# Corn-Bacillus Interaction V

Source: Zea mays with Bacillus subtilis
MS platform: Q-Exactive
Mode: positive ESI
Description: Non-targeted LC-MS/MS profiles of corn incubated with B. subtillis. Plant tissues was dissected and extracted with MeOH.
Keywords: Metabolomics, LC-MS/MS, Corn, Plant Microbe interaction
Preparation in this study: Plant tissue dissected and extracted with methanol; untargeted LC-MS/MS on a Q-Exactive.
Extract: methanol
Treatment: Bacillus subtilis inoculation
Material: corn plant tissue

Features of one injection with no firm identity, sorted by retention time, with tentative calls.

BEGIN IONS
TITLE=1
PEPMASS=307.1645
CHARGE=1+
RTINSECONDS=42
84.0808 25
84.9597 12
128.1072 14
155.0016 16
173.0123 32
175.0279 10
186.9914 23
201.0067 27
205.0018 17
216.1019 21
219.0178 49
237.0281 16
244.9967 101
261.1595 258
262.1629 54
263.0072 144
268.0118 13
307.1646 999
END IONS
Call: Likely calcium adduct ion: CaC10H27N4O4+. Estimated probability 0.60.

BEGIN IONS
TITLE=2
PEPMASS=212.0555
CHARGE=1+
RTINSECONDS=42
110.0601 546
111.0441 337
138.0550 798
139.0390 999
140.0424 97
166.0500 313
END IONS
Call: [M+H]+ of C9H9NO5, probably DIMBOA, COc1ccc2c(c1)OC(O)C(=O)N2O. Estimated probability 0.74.
Annotated peaks: m/z 166.0500 C8H8NO3+ loss of CH2O2; m/z 139.0390 C7H7O3+ loss of C2H3NO2; m/z 138.0550 C7H8NO2+ loss of C2H2O3; m/z 111.0441 C6H7O2+; m/z 110.0601 C6H8NO+
Possible structures for C9H9NO5 [M+H]+ (probability): DIMBOA, COc1ccc2c(c1)OC(O)C(=O)N2O: 74%; 2,5-dihydroxy-7-methoxy-4H-1,4-benzoxazin-3-one, COc1cc(O)c2c(c1)OC(O)C(=O)N2: 3%; none of these: 23%

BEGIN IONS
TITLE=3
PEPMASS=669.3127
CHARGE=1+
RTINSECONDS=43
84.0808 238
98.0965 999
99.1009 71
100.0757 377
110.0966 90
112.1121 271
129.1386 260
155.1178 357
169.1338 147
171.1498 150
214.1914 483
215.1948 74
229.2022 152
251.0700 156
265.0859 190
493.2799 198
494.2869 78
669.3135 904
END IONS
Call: Ion C34H45N4O10+, likely [M+H]+ of C34H44N4O10; structure open. Estimated probability 0.75.
Annotated peaks: m/z 669.3135 C34H45N4O10+ (precursor); m/z 494.2869 C25H40N3O7+; m/z 265.0859 C17H13O3+; m/z 251.0700 C16H11O3+; m/z 229.2022 C11H25N4O+; m/z 214.1914 C11H24N3O+; m/z 171.1498 C9H19N2O+; m/z 169.1338 C9H17N2O+; m/z 155.1178 C8H15N2O+; m/z 129.1386 C7H17N2+; m/z 112.1121 C7H14N+; m/z 110.0966 C7H12N+; m/z 100.0757 C5H10NO+; m/z 98.0965 C6H12N+; m/z 84.0808 C5H10N+

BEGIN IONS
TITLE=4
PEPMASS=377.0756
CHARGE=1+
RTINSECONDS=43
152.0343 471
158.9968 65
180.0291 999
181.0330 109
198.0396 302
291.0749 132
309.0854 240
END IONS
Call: Precursor loses C3H2O3 to 291.0749. Formula candidates: C12H17N4O8S+ (92% of fragment height).

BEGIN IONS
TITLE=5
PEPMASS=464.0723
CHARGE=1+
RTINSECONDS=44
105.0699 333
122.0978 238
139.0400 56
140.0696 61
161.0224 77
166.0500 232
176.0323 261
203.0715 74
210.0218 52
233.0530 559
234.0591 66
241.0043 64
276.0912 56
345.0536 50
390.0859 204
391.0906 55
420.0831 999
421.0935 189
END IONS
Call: Precursor loses CO2 to 420.0831. Low-mass fragments fit 139.0400 C7H7O3+, 105.0699 C8H9+.

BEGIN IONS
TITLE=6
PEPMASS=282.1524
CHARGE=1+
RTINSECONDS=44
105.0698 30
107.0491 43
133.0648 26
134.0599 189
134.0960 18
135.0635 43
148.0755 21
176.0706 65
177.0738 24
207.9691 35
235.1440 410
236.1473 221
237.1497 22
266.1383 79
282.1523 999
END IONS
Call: Best ion formula, uncertain: C14H21N2O4+. What was isolated is the M+1 isotope of that ion. Estimated probability 0.69.

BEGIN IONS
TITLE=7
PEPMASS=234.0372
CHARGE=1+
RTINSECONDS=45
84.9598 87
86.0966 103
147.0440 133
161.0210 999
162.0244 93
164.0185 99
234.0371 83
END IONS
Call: [M+Na]+ of C9H9NO5; best candidate, uncertain: DIMBOA, COc1ccc2c(c1)OC(O)C(=O)N2O. Another ion of the same compound would help confirm this. Estimated probability 0.70.
Annotated peaks: m/z 234.0371 C9H9NNaO5+ (precursor); m/z 161.0210 C7H6NaO3+ loss of C2H3NO2; m/z 147.0440 C9H7O2+ loss of H2NNaO3

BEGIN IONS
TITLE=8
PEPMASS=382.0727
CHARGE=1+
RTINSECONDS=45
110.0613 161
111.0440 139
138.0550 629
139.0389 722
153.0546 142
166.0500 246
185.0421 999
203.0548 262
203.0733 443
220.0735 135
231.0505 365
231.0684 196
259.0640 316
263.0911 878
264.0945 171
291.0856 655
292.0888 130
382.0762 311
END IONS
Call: Ion C14H17NNaO10+, likely [M+Na]+ of C14H17NO10; structure open. Another ion of the same compound would help confirm this. Estimated probability 0.75.
Annotated peaks: m/z 382.0762 C14H17NNaO10+ (precursor); m/z 291.0856 C13H16NaO6+ loss of CHNO4; m/z 231.0505 C9H11O7+; m/z 203.0548 C8H11O6+; m/z 185.0421 C6H10NaO5+; m/z 166.0500 C8H8NO3+; m/z 153.0546 C8H9O3+; m/z 139.0389 C7H7O3+; m/z 138.0550 C7H8NO2+; m/z 111.0440 C6H7O2+

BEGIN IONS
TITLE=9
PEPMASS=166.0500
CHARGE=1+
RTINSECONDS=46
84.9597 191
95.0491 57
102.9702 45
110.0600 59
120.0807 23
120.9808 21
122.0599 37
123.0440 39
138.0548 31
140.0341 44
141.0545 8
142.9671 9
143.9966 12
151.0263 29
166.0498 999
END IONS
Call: Best ion formula, uncertain: C8H8NO3+. May be an in-source fragment. Estimated probability 0.78.
Annotated peaks: m/z 166.0498 C8H8NO3+ (precursor); m/z 151.0263 C7H5NO3+•; m/z 140.0341 C6H6NO3+ loss of C2H2; m/z 138.0548 C7H8NO2+ loss of CO; m/z 123.0440 C7H7O2+ loss of HNCO; m/z 122.0599 C7H8NO+ loss of CO2; m/z 110.0600 C6H8NO+ loss of C2O2; m/z 95.0491 C6H7O+ loss of C2HNO2

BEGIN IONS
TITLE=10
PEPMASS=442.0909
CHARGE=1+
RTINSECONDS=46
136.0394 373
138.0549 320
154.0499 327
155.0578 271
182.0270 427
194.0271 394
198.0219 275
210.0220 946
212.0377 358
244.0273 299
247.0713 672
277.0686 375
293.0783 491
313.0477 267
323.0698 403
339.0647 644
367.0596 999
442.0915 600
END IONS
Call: Precursor loses C2H5NO2 to 367.0596, C5H7NO3 to 313.0477. Formula candidates: C17H20N3O9S+ (100% of fragment height).

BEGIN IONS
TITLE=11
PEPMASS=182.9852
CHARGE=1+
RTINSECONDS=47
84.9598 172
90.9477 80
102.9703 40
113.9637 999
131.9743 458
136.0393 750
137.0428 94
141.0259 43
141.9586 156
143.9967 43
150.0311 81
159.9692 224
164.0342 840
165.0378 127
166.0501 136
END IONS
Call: Reads as inorganic or metal-containing ion. A better scan would help confirm this. Estimated probability 0.78.

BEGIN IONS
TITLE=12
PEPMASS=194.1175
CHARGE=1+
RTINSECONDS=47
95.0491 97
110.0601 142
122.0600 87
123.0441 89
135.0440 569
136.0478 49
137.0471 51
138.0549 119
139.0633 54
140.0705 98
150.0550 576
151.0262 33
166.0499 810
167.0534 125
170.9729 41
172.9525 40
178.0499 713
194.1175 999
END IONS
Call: Ion C11H16NO2+, likely [M+H]+ of C11H15NO2; structure open. A better scan would help confirm this. Estimated probability 0.77.
Annotated peaks: m/z 194.1175 C11H16NO2+ (precursor); m/z 150.0550 C8H8NO2+ loss of C3H8; m/z 140.0705 C7H10NO2+ loss of C4H6; m/z 138.0549 C7H8NO2+ loss of C4H8; m/z 135.0440 C8H7O2+ loss of C3H9N; m/z 123.0441 C7H7O2+ loss of C4H9N; m/z 122.0600 C7H8NO+ loss of C4H8O; m/z 110.0601 C6H8NO+ loss of C5H8O; m/z 95.0491 C6H7O+ loss of C5H9NO

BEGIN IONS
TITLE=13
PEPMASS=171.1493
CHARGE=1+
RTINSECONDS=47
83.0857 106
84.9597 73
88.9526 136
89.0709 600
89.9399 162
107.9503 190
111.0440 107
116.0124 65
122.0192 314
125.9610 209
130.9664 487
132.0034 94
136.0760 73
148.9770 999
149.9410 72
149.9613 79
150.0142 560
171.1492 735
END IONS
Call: Best ion formula, uncertain: C9H19N2O+. A better scan would help confirm this. Much of the strong signal is not assigned to this ion.

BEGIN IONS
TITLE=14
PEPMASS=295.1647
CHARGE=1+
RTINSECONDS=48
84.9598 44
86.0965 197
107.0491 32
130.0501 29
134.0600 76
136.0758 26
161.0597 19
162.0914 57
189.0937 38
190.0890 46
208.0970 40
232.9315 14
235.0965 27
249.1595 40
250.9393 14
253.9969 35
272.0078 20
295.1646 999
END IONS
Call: Ion C15H23N2O4+, likely [M+H]+ of C15H22N2O4; structure open. Estimated probability 0.83.
Annotated peaks: m/z 295.1646 C15H23N2O4+ (precursor); m/z 249.1595 C14H21N2O2+ loss of CH2O2; m/z 235.0965 C13H15O4+ loss of C2H8N2; m/z 208.0970 C11H14NO3+ loss of C4H9NO; m/z 162.0914 C10H12NO+; m/z 161.0597 C10H9O2+; m/z 136.0758 C8H10NO+; m/z 134.0600 C8H8NO+; m/z 130.0501 C5H8NO3+; m/z 107.0491 C7H7O+; m/z 86.0965 C5H12N+

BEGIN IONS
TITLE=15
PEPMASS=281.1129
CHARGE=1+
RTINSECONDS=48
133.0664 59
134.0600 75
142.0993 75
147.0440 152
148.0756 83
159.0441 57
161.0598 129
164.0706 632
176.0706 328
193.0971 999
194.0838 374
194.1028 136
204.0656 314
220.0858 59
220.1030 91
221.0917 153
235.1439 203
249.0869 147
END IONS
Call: Best ion formula, uncertain: C13H17N2O5+. Estimated probability 0.61.
Annotated peaks: m/z 249.0869 C12H13N2O4+ loss of CH4O; m/z 221.0917 C11H13N2O3+ loss of C2H4O2; m/z 204.0656 C11H10NO3+ loss of C2H7NO2; m/z 193.0971 C10H13N2O2+ loss of C3H4O3; m/z 176.0706 C10H10NO2+; m/z 164.0706 C9H10NO2+; m/z 161.0598 C10H9O2+; m/z 159.0441 C10H7O2+; m/z 148.0756 C9H10NO+; m/z 147.0440 C9H7O2+; m/z 134.0600 C8H8NO+

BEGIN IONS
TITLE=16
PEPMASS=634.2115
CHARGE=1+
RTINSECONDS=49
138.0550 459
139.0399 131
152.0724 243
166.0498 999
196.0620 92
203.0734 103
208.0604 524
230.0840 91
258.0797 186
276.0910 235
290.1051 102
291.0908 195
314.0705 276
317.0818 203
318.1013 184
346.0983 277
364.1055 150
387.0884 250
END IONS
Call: Low-mass fragments fit 139.0399 C7H7O3+.

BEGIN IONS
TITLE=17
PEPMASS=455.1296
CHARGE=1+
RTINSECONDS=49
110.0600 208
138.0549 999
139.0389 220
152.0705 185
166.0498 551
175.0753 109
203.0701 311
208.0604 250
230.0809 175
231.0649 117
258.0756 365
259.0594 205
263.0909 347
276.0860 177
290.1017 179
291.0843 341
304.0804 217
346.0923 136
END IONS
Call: Formula candidates: C19H23N2O11+ (94% of fragment height).

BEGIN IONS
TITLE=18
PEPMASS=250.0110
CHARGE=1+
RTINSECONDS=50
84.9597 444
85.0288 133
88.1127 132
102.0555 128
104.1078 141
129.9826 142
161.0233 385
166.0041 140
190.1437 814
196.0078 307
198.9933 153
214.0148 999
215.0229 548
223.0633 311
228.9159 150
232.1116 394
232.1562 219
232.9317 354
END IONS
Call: Best ion formula, uncertain: C9H9KNO5+. Another ion of the same compound would help confirm this. Much of the strong signal is not assigned to this ion.

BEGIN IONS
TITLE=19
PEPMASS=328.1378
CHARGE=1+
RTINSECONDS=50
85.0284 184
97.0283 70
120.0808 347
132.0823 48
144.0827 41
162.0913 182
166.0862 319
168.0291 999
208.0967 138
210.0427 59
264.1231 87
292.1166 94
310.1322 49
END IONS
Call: Ion C15H22NO7+, likely [M+H]+ of C15H21NO7; structure open. Estimated probability 0.87.
Annotated peaks: m/z 292.1166 C15H18NO5+ loss of 2 H2O; m/z 264.1231 C14H18NO4+ loss of CH2O2 + H2O; m/z 208.0967 C11H14NO3+; m/z 168.0291 C7H6NO4+; m/z 166.0862 C9H12NO2+; m/z 162.0913 C10H12NO+; m/z 120.0808 C8H10N+; m/z 97.0283 C5H5O2+; m/z 85.0284 C4H5O2+

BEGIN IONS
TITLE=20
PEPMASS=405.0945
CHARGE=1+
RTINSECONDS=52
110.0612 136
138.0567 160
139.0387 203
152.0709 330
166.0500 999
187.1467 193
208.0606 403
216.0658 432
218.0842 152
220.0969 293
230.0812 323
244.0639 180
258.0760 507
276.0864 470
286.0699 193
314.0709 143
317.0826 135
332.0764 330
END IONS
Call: Likely calcium adduct ion: CaC15H22N2O7Na+. Estimated probability 0.59.

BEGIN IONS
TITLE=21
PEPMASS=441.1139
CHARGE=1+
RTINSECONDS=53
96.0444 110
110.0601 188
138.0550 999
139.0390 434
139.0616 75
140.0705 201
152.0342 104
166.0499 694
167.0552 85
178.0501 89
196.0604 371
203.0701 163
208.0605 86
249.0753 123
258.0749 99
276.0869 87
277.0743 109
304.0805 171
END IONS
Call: Formula candidates: C18H21N2O11+ (94% of fragment height).

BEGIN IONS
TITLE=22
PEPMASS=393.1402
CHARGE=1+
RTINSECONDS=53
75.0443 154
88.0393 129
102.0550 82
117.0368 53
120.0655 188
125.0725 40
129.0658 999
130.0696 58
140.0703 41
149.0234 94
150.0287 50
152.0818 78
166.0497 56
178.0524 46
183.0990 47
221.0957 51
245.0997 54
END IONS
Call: Low-mass fragments fit 129.0658 C5H9N2O2+, 120.0655 C4H10NO3+, 102.0550 C4H8NO2+, 88.0393 C3H6NO2+, 75.0443 C3H7O2+.

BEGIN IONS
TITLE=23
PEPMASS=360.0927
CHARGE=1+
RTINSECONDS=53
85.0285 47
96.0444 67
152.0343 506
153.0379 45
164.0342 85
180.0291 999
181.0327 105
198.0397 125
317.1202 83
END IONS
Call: Tentatively TRIBOA-glucoside, O=C1C(OC2OC(CO)C(O)C(O)C2O)Oc2cc(O)ccc2N1O or a related isomer (C14H17NO10, [M+H]+). Estimated probability 0.54.
Annotated peaks: m/z 198.0397 C8H8NO5+; m/z 180.0291 C8H6NO4+; m/z 164.0342 C8H6NO3+; m/z 152.0343 C7H6NO3+; m/z 96.0444 C5H6NO+; m/z 85.0285 C4H5O2+
Possible structures for C14H17NO10 [M+H]+ (probability): TRIBOA-glucoside, O=C1C(OC2OC(CO)C(O)C(O)C2O)Oc2cc(O)ccc2N1O: 54%; none of these: 46%

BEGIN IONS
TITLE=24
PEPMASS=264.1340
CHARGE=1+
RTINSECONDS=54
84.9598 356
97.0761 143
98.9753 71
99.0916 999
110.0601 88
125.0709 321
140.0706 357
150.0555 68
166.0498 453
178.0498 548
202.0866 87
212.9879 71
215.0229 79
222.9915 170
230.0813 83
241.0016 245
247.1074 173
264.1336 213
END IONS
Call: Ion C13H18N3O3+, likely [M+H]+ of C13H17N3O3; structure open. Estimated probability 0.85.
Annotated peaks: m/z 264.1336 C13H18N3O3+ (precursor); m/z 247.1074 C13H15N2O3+ loss of NH3; m/z 202.0866 C12H12NO2+ loss of CH6N2O; m/z 178.0498 C9H8NO3+ loss of C4H10N2; m/z 166.0498 C8H8NO3+ loss of C5H10N2; m/z 150.0555 C8H8NO2+; m/z 140.0706 C7H10NO2+; m/z 125.0709 C6H9N2O+; m/z 110.0601 C6H8NO+; m/z 99.0916 C5H11N2+; m/z 97.0761 C5H9N2+

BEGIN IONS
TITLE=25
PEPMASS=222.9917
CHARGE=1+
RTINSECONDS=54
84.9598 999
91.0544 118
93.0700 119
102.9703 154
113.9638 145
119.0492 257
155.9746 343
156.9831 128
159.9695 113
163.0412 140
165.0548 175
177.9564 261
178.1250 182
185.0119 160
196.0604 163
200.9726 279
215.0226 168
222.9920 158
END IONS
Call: No confident match or formula.
